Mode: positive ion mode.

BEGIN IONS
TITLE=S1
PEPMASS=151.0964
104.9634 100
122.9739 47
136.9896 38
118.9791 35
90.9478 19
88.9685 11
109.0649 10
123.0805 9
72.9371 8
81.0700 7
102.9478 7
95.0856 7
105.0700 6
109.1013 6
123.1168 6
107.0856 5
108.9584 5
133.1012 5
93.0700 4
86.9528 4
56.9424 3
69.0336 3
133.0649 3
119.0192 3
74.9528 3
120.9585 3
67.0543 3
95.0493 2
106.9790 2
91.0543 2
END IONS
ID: Ion C6H15O4+, likely [M+H]+ of C6H14O4; structure open. Some main peaks are unassigned, so the spectrum may be mixed. tR 15.4 min.

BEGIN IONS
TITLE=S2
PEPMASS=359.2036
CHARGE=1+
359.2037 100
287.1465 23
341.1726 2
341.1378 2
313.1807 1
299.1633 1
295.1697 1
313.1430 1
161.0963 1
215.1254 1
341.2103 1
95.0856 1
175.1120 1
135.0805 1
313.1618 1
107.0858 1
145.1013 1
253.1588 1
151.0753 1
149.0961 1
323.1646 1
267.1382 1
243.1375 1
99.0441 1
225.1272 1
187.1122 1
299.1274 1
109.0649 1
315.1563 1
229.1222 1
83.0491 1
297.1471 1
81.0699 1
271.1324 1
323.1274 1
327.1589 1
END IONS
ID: Tentative formulas, best first: C22H31O2S+ (score 0.13, explains 62%). tR 15.4 min.

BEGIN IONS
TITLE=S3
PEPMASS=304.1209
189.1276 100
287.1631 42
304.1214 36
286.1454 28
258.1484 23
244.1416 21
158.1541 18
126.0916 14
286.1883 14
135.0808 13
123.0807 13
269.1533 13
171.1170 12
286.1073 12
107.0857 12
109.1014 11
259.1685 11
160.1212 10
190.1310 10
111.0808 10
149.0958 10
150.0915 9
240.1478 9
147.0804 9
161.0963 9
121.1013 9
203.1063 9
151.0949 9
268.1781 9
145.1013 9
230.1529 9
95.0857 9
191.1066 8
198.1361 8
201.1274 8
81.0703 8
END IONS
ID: Small ions: 171.1170 C13H15+, 158.1541 C9H20NO+, 150.0915 C9H12NO+, 145.1013 C11H13+, 135.0808 C9H11O+, 126.0916 C7H12NO+, 123.0807 C8H11O+, 121.1013 C9H13+, 111.0808 C7H11O+, 109.1014 C8H13+, 107.0857 C8H11+, 95.0857 C7H11+, 81.0703 C6H9+. tR 15.4 min.

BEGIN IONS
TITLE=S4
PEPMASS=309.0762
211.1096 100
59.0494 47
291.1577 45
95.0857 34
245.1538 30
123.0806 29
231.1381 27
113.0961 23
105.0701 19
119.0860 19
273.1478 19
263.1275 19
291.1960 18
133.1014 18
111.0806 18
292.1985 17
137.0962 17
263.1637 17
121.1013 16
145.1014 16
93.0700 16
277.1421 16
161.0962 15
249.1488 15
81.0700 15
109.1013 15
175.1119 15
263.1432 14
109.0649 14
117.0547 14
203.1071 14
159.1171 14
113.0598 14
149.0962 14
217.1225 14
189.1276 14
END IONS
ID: Small ions: 123.0806 C8H11O+, 117.0547 C5H9O3+, 111.0806 C7H11O+, 109.0649 C7H9O+, 105.0701 C8H9+, 95.0857 C7H11+, 93.0700 C7H9+, 81.0700 C6H9+, 59.0494 C3H7O+. tR 15.4 min.

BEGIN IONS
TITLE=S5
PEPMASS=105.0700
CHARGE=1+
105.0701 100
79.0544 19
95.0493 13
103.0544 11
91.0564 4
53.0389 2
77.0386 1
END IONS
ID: The ion is C8H9+. tR 15.5 min.

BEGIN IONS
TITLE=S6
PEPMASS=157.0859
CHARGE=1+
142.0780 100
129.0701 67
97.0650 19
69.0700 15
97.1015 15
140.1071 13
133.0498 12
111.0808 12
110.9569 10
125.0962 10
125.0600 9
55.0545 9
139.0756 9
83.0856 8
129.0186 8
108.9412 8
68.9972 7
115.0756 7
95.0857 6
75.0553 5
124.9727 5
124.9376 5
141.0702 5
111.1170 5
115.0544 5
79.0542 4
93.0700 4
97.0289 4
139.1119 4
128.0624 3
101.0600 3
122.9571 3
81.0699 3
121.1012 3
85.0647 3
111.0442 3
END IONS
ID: The ion is C8H13O3+. Another ion of the same compound would help confirm this. tR 15.5 min.

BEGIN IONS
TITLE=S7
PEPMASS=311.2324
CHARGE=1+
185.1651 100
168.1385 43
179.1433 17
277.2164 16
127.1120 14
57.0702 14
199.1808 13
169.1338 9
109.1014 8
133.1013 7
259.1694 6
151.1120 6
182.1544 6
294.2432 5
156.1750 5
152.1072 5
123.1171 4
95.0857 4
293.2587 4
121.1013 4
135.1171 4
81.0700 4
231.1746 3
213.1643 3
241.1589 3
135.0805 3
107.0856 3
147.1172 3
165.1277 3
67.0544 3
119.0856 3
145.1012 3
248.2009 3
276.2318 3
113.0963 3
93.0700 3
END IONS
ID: Small ions: 169.1338 C9H17N2O+, 156.1750 C10H22N+, 152.1072 C9H14NO+, 151.1120 C10H15O+, 133.1013 C10H13+, 127.1120 C8H15O+, 109.1014 C8H13+, 57.0702 C4H9+. Tentative formulas, best first: C17H31N2O3+ (score 0.36, explains 84%). tR 15.5 min.

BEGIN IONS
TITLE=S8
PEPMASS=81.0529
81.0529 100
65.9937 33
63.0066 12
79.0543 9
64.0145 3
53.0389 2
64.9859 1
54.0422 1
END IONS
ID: Tentative composition C5H6N+. The selected precursor is its M+1 isotope peak. tR 15.5 min.

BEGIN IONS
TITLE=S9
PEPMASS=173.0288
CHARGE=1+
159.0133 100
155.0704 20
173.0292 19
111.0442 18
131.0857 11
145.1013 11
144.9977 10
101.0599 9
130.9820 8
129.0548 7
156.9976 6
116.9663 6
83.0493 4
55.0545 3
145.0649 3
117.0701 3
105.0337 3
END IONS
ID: Small ions: 111.0442 C6H7O2+, 101.0599 C5H9O2+. tR 15.5 min.

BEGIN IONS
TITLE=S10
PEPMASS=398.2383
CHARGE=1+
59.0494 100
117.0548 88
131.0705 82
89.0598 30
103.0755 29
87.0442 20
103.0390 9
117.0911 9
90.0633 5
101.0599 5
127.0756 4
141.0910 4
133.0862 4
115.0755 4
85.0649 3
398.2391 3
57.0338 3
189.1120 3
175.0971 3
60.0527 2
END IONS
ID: Ion C17H36NO9+, likely [M+NH4]+ of C17H32O9; structure open. Likely class: Carboxylic acids and derivatives. tR 15.5 min.
Assigned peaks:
- m/z 398.2391 C17H36NO9+ (precursor)
- m/z 131.0705 C6H11O3+
- m/z 127.0756 C7H11O2+
- m/z 117.0911 C6H13O2+
- m/z 117.0548 C5H9O3+
- m/z 103.0755 C5H11O2+
- m/z 103.0390 C4H7O3+
- m/z 101.0599 C5H9O2+
- m/z 89.0598 C4H9O2+
- m/z 87.0442 C4H7O2+
- m/z 59.0494 C3H7O+

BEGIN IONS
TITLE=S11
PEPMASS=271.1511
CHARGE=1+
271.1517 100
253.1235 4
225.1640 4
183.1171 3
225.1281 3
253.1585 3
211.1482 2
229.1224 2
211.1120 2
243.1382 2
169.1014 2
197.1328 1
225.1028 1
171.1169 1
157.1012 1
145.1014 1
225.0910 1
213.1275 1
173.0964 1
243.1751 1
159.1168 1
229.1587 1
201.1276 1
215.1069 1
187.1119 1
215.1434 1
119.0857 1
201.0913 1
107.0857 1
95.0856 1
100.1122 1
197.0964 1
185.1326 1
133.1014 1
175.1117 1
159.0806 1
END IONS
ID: Small ions: 171.1169 C13H15+, 169.1014 C13H13+, 159.1168 C12H15+, 157.1012 C12H13+, 145.1014 C11H13+, 133.1014 C10H13+, 119.0857 C9H11+, 107.0857 C8H11+, 100.1122 C6H14N+, 95.0856 C7H11+. tR 15.5 min.

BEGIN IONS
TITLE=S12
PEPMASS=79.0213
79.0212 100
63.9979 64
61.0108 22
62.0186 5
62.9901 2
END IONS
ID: Best structure, with high confidence: Dimethyl sulfoxide, C[S+](C)[O-] (C2H6OS, [M+H]+). tR 15.5 min.
Assigned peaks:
- m/z 79.0212 C2H7OS+ (precursor)
- m/z 61.0108 C2H5S+ (H2O lost)
Candidates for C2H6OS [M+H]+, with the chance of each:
- Dimethyl sulfoxide, C[S+](C)[O-]: 0.90
- other: 0.10

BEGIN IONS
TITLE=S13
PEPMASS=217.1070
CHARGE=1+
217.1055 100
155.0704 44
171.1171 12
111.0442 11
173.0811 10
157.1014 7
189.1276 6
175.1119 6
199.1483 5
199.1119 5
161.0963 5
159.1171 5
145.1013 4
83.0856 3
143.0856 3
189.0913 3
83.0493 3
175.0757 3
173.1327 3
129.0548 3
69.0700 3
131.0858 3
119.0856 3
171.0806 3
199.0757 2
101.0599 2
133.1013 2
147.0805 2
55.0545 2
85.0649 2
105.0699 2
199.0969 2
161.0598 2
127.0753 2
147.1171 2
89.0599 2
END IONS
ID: Tentative formulas, best first: C10H17O5+ (score 0.62, explains 41%). The first would be C10H16O5 as [M+H]+. If C10H17O5+: main product ions: 199.0969 C10H15O4+, 173.0811 C8H13O4+, 155.0704 C8H11O3+, 129.0548 C6H9O3+, 127.0753 C7H11O2+, 119.0856 C9H11+, 111.0442 C6H7O2+, 105.0699 C8H9+, 101.0599 C5H9O2+, 89.0599 C4H9O2+, 85.0649 C5H9O+, 83.0856 C6H11+, 83.0493 C5H7O+, 69.0700 C5H9+, 55.0545 C4H7+. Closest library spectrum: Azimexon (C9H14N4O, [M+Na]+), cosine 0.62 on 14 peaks; too weak to name it. tR 15.5 min.

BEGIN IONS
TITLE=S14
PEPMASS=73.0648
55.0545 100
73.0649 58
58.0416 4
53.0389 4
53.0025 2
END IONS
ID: Ion C4H9O+, likely [M+H]+ of C4H8O; structure open. Likely class: Organooxygen compounds. tR 15.5 min.
Assigned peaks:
- m/z 73.0649 C4H9O+ (precursor)
- m/z 55.0545 C4H7+ (H2O lost)
Candidates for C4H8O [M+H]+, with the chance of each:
- Butanone, CCC(C)=O: 0.47
- 2-methylpropanal, CC(C)C=O: 0.11
- other: 0.42

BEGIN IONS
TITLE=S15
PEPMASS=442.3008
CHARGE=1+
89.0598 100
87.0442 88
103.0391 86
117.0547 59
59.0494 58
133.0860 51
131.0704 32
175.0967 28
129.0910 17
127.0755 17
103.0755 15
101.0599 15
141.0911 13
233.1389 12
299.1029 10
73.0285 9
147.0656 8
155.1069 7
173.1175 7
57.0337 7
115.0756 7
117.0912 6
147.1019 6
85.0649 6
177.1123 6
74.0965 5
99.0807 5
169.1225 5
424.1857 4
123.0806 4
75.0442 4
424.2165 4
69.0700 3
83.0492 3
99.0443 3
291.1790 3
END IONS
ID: Ion C20H44NO9+, likely [M+NH4]+ of C20H40O9; structure open. tR 15.5 min.
Assigned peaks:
- m/z 233.1389 C11H21O5+
- m/z 177.1123 C8H17O4+
- m/z 175.0967 C8H15O4+
- m/z 173.1175 C9H17O3+
- m/z 169.1225 C10H17O2+
- m/z 155.1069 C9H15O2+
- m/z 147.1019 C7H15O3+
- m/z 147.0656 C6H11O4+
- m/z 141.0911 C8H13O2+
- m/z 133.0860 C6H13O3+
- m/z 131.0704 C6H11O3+
- m/z 129.0910 C7H13O2+
- m/z 127.0755 C7H11O2+
- m/z 117.0912 C6H13O2+
- m/z 117.0547 C5H9O3+
- m/z 115.0756 C6H11O2+
- m/z 103.0755 C5H11O2+
- m/z 103.0391 C4H7O3+
- m/z 101.0599 C5H9O2+
- m/z 99.0807 C6H11O+
- m/z 89.0598 C4H9O2+
- m/z 87.0442 C4H7O2+
- m/z 85.0649 C5H9O+
- m/z 73.0285 C3H5O2+
- m/z 59.0494 C3H7O+
- m/z 57.0337 C3H5O+

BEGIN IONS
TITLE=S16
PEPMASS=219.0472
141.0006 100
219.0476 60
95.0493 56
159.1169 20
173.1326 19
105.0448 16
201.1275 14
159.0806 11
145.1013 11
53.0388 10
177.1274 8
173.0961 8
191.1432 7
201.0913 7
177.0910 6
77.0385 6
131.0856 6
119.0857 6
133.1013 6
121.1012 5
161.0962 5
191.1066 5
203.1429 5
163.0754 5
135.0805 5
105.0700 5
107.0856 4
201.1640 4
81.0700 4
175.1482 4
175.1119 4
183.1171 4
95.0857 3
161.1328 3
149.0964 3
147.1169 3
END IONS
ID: [M+H]+ of C12H10O2S, probably Diphenylsulfone, O=S(=O)(c1ccccc1)c1ccccc1. Likely class: Benzene and substituted derivatives. tR 15.6 min.
Assigned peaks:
- m/z 219.0476 C12H11O2S+ (precursor)
- m/z 159.0806 C11H11O+ (COS lost)
- m/z 141.0006 C6H5O2S+ (C6H6 lost)
- m/z 131.0856 C10H11+ (C2O2S lost)
- m/z 119.0857 C9H11+ (C3O2S lost)
- m/z 105.0700 C8H9+
- m/z 95.0493 C6H7O+
- m/z 77.0385 C6H5+ phenyl
- m/z 53.0388 C4H5+
Candidates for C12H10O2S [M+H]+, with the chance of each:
- Diphenylsulfone, O=S(=O)(c1ccccc1)c1ccccc1: 0.78
- other: 0.22

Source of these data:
Mass spectrometer: Q Exactive HF
Material: river surface water
Method: LC-HRMS Q Exactive HF, positive mode
Extract: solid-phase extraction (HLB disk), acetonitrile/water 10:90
Setting: river, Luxembourg monitoring
Title: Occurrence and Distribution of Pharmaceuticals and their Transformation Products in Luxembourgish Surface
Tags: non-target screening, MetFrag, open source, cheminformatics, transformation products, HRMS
